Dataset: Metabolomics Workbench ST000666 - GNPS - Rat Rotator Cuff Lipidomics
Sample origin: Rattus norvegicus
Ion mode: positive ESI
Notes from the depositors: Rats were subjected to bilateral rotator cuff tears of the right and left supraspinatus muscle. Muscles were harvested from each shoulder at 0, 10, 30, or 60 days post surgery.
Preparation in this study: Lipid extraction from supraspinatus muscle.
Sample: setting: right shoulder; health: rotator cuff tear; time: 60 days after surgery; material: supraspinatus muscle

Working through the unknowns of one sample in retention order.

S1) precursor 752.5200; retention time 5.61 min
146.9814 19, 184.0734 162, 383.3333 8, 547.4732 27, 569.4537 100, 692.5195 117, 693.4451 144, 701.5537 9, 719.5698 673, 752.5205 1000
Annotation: Tentative composition C40H76NNaO8P+.

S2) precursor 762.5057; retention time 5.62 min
184.0732 203 = C5H15NO4P+, 185.0762 26, 337.2739 59 = C21H37O3+, 621.4879 912 = C41H65O4+ (C2H8NO4P lost), 704.5229 18, 719.5743 13, 752.5182 53, 754.5421 15, 755.5422 955, 762.5080 1000 = C43H73NO8P+ (precursor)
Annotation: Tentative composition C43H73NO8P+. Likely class: Glycerophospholipids.

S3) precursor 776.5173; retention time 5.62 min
184.0726 44 = C5H15NO4P+, 335.2574 12, 337.2737 79 = C21H37O3+, 339.2888 16, 340.2913 18, 571.4737 10, 577.5117 12, 591.5220 16, 593.4517 59 = C32H66O7P+ (C12H9NO lost), 621.4869 1000, 704.5212 14, 717.4443 80 = C41H66O8P+ (C3H9N lost), 718.5367 17, 752.5272 15, 755.5386 376, 762.5074 701 = C43H73NO8P+ (CH2 lost), 762.5948 32, 776.5200 617 = C44H75NO8P+ (precursor)
Annotation: Tentative composition C44H75NO8P+.

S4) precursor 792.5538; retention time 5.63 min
184.0728 216 = C5H15NO4P+, 339.2894 29 = C21H39O3+, 385.2744 14 = C25H37O3+, 601.5189 18 = C39H69O4+ (C6H10NO4P lost), 603.5246 6, 621.4855 18, 647.5008 32, 649.5134 25, 651.5328 9, 730.5350 198, 731.4577 7, 731.5351 9 = C44H76O6P+ (CH3NO2 lost), 732.5441 82, 775.5438 8, 776.5208 22 = C44H75NO8P+ (CH4 lost), 788.5350 28, 788.5896 32, 790.5318 147, 792.5520 1000 = C45H79NO8P+ (precursor)
Annotation: Tentative composition C45H79NO8P+. Likely class: Glycerophospholipids.

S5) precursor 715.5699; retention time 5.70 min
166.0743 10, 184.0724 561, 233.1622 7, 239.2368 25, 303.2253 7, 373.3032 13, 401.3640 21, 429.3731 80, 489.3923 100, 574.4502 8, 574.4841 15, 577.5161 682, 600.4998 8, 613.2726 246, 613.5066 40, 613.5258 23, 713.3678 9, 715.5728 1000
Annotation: Tentative composition C40H80N2O6P+.

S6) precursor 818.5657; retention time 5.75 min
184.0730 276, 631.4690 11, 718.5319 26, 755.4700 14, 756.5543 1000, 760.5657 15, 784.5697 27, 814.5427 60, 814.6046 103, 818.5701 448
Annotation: Tentative composition C47H81NO8P+. This scan alone may not settle the call.

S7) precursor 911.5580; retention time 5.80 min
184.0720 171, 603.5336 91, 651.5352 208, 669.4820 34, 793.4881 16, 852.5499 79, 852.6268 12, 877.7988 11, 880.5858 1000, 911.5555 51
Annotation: Tentative composition C49H84O13P+. This scan alone may not settle the call.

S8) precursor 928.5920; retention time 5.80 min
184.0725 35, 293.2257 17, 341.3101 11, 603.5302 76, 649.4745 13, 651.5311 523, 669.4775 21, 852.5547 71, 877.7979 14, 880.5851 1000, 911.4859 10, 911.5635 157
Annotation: Tentative composition C49H87NO13P+.

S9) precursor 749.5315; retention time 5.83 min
311.2573 124 = C19H35O3+, 313.2747 13, 339.2891 10, 573.4843 89 = C37H65O4+ (C3H13O6P lost), 577.5173 709 = C37H69O4+ (C3H9O6P lost), 597.4864 1000, 627.5341 24, 714.5067 57, 738.5080 561, 749.5264 41 = C40H78O10P+ (precursor)
Annotation: Tentative composition C40H78O10P+. Likely class: Glycerophospholipids.

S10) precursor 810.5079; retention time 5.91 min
184.0727 1000, 185.0760 335, 186.0773 252, 187.0804 40, 207.9963 29, 616.1790 51, 625.5178 60, 647.5069 37, 669.4823 210, 744.5540 47, 767.4641 140 = C43H69NaO8P+ (C2H5N lost), 807.0217 57, 808.5712 335
Annotation: Tentative composition C45H74NNaO8P+. Likely class: Glycerophospholipids.

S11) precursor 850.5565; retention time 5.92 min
184.0718 13, 341.3043 78 = C21H41O3+, 342.3084 71, 627.5326 119 = C41H71O4+, 628.5365 1000, 651.5312 166, 763.4500 23, 792.5553 16, 813.5422 359, 850.5638 205 = C47H81NO10P+ (precursor)
Annotation: The ion is C47H81NO10P+. Likely class: Glycerophospholipids. This scan alone may not settle the call.

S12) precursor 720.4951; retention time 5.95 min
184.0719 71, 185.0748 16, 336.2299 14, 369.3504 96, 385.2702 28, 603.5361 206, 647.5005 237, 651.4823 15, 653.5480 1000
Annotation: Tentative composition C41H71NO7P+. Some main peaks are unassigned, so the spectrum may be mixed.

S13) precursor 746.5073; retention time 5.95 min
184.0732 1000 = C5H15NO4P+, 185.0759 267, 186.0779 97, 359.2589 39, 369.3529 29, 385.2744 42 = C25H37O3+, 603.5351 102 = C39H71O4+ (C4H2NO3P lost), 647.5026 115 = C43H67O4+ (H6NO3P lost), 653.5500 605 = C43H73O4+ (NO3P lost), 720.4998 65 = C41H71NO7P+ (C2H2 lost), 720.5428 198, 744.2069 45
Annotation: Tentative composition C43H73NO7P+. Likely class: Glycerophospholipids.

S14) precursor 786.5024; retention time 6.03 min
184.0727 76, 186.0767 11, 203.1802 11, 330.2820 12, 337.2735 123 = C21H37O3+, 339.2896 30, 623.5032 1000, 645.4815 23, 706.5408 11, 743.4644 14, 764.5244 177, 786.5033 80 = C43H74NNaO8P+ (precursor)
Annotation: A weak lead: PE 38:6, C43H74NO8P, [M+Na]+. Another ion of the same compound would help confirm this.

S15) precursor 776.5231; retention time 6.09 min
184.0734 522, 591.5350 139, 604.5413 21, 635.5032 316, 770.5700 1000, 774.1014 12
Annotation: Tentative composition C44H75NO8P+.

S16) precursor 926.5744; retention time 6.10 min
184.0731 163 = C5H15NO4P+, 341.3023 12, 629.5505 811 = C41H73O4+, 649.5187 724, 732.5535 1000, 790.4891 11, 790.5398 278, 790.6237 12, 806.5652 16, 846.5228 35, 889.5844 100, 889.6500 14, 906.5541 294, 926.5844 255 = C49H85NO13P+ (precursor)
Annotation: Tentative composition C49H85NO13P+.
